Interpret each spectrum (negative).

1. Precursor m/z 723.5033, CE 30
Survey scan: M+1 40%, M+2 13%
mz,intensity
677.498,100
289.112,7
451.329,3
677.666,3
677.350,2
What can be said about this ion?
Unassigned. Observed at 4.1 min.

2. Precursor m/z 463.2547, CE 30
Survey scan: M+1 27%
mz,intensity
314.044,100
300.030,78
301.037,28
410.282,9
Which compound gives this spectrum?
Tentative composition C22H39O10-. This scan alone may not settle the call. Much of the strong signal is not assigned to this ion. Observed at 4.2 min.

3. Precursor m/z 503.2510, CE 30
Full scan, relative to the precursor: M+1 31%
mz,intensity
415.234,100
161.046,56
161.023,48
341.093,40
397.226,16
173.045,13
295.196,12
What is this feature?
Ion C24H39O11-, likely [M+HCOO]- of C23H38O9; structure open. Observed at 4.0 min.
Peak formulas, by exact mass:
  m/z 161.046 C6H9O5-
  m/z 173.045 C7H9O5-
  m/z 415.234 C21H35O8-

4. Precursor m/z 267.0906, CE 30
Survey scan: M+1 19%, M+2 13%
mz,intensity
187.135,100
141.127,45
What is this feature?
Tentative composition C10H19O6S-. This scan alone may not settle the call. Observed at 4.1 min.

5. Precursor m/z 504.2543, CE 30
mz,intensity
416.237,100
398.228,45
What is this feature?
Tentative composition C24H39O11-. What was isolated is the M+1 isotope of that ion. Observed at 4.1 min.

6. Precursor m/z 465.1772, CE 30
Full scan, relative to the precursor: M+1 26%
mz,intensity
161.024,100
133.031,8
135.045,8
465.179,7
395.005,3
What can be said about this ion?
Ion C23H29O10-, likely [M-H]- of C23H30O10; structure open. Observed at 4.2 min.
Peak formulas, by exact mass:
  m/z 135.045 C8H7O2-
  m/z 161.024 C9H5O3-
  m/z 465.179 C23H29O10- precursor

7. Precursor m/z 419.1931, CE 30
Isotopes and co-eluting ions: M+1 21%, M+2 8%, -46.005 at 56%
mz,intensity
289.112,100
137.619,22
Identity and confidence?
The ion is C19H31O10-. This scan alone may not settle the call. Observed at 4.1 min.

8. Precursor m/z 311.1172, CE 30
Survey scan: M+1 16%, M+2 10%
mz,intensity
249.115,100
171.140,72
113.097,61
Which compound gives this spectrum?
Tentative composition C12H23O7S-. This scan alone may not settle the call. Observed at 4.2 min.

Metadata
Sample origin: Ipomoea batatas
Mass spectrometer: Shimadzu LCMS-9030
Study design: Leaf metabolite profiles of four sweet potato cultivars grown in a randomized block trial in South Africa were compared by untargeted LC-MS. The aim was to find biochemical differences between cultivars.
Strain: Blesbok
Method: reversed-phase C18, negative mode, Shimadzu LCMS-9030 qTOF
Extract: 80% methanol
Material: leaves
Sample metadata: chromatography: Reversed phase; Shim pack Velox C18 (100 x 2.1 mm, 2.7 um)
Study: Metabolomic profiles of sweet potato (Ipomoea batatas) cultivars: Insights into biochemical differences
